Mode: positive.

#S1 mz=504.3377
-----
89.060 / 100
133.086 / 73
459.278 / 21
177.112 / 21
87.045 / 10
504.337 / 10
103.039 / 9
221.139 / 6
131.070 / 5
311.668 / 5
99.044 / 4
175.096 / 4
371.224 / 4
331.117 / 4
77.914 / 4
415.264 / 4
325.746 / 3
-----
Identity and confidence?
Peaks explained: 177.112 C8H17O4+, 133.086 C6H13O3+, 89.060 C4H9O2+, 87.045 C4H7O2+. Tentatively CCOCCOCCOCCOCCOCCOCCOCCOCCOCCOCCO (C22H46O11, [M+NH4]+). Likely class: Organooxygen compounds. Estimated probability 0.63. RT 4.1 min.
Chance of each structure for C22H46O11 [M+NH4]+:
CCOCCOCCOCCOCCOCCOCCOCCOCCOCCOCCO (0.63)
OCCOCCOCCOCCOCCCCOCCOCCOCCOCCOCCO (0.03)
not listed (0.34)

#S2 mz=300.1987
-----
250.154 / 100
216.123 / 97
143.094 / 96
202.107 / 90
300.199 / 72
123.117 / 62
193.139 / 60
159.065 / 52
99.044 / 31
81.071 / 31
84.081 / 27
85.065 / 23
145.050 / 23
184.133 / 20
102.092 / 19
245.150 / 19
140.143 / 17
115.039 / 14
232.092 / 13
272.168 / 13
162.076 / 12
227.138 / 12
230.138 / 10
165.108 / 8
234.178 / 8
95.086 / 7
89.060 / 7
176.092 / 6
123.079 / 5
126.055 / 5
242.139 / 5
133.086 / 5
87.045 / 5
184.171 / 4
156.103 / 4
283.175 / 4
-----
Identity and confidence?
Mass differences fit C2H4 to 272.168. Small ions: 123.117 C9H15+, 99.044 C5H7O2+, 81.071 C6H9+. RT 3.7 min.

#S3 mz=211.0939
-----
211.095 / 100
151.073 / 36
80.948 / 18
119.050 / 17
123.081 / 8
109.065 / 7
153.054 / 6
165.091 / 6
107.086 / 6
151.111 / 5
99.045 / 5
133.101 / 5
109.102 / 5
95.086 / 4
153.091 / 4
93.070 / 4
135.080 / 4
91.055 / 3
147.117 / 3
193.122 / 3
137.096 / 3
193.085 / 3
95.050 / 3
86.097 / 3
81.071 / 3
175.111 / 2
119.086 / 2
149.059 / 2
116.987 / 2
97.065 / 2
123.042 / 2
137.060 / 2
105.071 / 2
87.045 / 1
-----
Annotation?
Ion formula probably C9H16NaO4+. The call may need more than this one scan. Estimated probability 0.72. RT 3.8 min.

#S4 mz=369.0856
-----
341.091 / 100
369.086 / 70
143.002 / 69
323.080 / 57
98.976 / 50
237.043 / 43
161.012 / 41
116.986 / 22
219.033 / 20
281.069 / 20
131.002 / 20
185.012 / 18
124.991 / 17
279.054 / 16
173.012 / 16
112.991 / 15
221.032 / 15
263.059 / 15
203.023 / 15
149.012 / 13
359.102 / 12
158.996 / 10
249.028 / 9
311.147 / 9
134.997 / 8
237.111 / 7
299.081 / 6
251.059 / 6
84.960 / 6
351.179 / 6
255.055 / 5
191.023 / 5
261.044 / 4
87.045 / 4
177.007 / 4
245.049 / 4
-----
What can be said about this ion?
Mass differences fit CO to 341.091, CH2O2 to 323.080, C5H8O4 to 237.043. RT 4.2 min.

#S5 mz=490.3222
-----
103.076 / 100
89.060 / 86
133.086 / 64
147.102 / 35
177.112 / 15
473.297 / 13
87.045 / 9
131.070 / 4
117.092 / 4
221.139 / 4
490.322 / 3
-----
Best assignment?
Fragments: 103.076 C5H11O2+, 89.060 C4H9O2+. [M+NH4]+ of C21H44O11, probably COCCOCCOCCOCCOCCOCCOCCOCCOCCOCCO. Likely class: Organooxygen compounds. Estimated probability 0.75. RT 4.6 min.
Chance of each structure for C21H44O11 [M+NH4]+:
COCCOCCOCCOCCOCCOCCOCCOCCOCCOCCO (0.75)
not listed (0.25)

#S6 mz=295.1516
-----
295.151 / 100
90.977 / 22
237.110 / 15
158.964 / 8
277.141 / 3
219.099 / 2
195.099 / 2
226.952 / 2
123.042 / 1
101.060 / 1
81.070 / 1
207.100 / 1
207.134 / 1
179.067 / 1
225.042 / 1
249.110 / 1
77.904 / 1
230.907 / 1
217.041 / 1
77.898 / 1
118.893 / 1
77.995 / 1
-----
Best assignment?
Ion formula probably C14H24NaO5+. A better scan would help confirm this. RT 4.5 min.

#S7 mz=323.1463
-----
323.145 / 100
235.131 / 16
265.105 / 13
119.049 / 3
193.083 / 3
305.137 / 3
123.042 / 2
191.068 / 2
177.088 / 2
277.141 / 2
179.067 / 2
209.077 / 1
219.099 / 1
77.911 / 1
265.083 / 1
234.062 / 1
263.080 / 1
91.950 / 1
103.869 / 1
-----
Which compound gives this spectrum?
Mass differences fit H2O to 305.137, CH2O2 to 277.141, C6H10O4 to 177.088. Small ions: 119.049 C8H7O+. RT 4.1 min.

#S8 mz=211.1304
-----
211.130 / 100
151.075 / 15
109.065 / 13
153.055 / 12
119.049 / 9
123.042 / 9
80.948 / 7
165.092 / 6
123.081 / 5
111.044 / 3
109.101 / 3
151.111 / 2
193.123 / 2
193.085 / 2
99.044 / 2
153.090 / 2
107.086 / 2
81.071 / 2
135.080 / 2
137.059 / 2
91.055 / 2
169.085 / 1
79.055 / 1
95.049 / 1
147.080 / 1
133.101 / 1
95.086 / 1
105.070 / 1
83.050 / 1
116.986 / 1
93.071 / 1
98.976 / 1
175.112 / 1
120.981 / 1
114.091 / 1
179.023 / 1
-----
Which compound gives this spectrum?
Main product ions: 123.042 C5H8NaO2+, 109.065 C7H9O+. The ion is C10H20NaO3+. RT 3.6 min.

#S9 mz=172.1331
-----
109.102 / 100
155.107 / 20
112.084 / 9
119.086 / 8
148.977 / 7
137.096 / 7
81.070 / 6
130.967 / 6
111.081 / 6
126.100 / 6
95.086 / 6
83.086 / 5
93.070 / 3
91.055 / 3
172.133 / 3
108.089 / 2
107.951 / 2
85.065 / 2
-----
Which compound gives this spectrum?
Main product ions: 155.107 C9H15O2+, 137.096 C9H13O+, 119.086 C9H11+, 111.081 C7H11O+, 109.102 C8H13+, 81.070 C6H9+. C9H18NO2+; most likely C9H14O2 as [M+NH4]+. No structure assigned. Estimated probability 0.82. RT 4.1 min.

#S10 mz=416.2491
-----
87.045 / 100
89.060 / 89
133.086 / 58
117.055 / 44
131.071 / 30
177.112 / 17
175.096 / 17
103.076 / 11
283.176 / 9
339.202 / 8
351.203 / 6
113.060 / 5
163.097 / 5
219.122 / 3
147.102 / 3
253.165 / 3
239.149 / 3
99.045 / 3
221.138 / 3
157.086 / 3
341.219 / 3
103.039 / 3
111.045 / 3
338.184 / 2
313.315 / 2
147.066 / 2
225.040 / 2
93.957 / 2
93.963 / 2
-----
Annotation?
Main product ions: 133.086 C6H13O3+, 89.060 C4H9O2+, 87.045 C4H7O2+. C17H38NO10+; most likely C17H34O10 as [M+NH4]+. No structure assigned. Estimated probability 0.74. RT 4.4 min.
Chance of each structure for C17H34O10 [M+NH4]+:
COC(=O)COCCOCCOCCOCCOCCOCCOCCO (0.23)
O=C(O)CCOCCOCCOCCOCCOCCOCCOCCO (0.20)
not listed (0.57)

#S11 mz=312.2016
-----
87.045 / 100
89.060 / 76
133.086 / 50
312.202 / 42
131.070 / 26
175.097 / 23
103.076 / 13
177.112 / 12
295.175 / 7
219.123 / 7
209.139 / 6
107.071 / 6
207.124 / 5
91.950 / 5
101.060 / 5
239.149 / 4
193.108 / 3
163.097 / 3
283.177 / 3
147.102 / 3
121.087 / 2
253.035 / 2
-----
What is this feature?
Peaks explained: 133.086 C6H13O3+, 89.060 C4H9O2+, 87.045 C4H7O2+. C13H30NO7+; most likely C13H26O7 as [M+NH4]+. No structure assigned. Estimated probability 0.80. RT 3.9 min.
Chance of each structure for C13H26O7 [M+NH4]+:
COCCOCCOCCOCCOCCC(=O)OC (0.29)
OCCOCCOCCOCCOCCOCC1CO1 (0.04)
COCCOCCOCCOCCOCCOCC=O (0.04)
not listed (0.63)

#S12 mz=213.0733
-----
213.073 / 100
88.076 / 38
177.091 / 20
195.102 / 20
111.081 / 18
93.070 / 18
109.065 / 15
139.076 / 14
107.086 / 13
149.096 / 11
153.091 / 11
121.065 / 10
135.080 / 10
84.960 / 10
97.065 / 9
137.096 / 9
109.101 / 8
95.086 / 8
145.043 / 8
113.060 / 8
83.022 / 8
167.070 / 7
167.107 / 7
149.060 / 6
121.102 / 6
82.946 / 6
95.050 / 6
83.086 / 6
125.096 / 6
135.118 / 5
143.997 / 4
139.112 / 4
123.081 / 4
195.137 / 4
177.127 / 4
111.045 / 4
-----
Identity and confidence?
Ion formula probably C8H14NaO5+. The call may need more than this one scan. RT 4.4 min.

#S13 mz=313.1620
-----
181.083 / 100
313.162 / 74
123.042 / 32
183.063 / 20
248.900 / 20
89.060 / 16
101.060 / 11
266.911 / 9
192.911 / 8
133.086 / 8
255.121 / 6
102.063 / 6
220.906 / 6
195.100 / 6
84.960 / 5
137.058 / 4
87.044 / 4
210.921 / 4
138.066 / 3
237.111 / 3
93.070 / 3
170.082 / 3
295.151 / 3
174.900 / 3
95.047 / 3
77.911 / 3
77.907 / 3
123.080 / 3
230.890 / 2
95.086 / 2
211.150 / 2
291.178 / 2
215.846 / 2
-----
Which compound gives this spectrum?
Assigned ions: 181.083 C8H14NaO3+, 123.042 C5H8NaO2+. C14H26NaO6+; most likely C14H26O6 as [M+Na]+. No structure assigned. Estimated probability 0.73. RT 4.3 min.

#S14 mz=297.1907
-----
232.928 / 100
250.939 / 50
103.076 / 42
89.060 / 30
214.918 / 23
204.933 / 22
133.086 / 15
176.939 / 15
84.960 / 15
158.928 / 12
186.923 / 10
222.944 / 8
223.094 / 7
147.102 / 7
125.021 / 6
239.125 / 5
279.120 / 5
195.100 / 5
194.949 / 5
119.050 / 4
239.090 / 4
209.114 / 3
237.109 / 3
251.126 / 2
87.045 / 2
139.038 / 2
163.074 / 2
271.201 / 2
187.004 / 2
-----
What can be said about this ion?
Fragments: 147.102 C7H15O3+, 133.086 C6H13O3+, 119.050 C8H7O+, 103.076 C5H11O2+, 89.060 C4H9O2+. C13H29O7+; most likely C13H28O7 as [M+H]+. No structure assigned. Much of the strong signal is not assigned to this ion. RT 3.6 min.

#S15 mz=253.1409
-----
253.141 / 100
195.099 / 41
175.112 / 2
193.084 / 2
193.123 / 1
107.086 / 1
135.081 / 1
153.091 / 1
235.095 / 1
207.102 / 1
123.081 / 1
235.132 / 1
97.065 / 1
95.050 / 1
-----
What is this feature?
Fragment formulas: 195.099 C9H16NaO3+, 175.112 C12H15O+. Ion formula probably C12H22NaO4+. Estimated probability 0.73. RT 3.7 min.

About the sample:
MS platform: Q Exactive
Run type: blank
Method: positive mode
Title: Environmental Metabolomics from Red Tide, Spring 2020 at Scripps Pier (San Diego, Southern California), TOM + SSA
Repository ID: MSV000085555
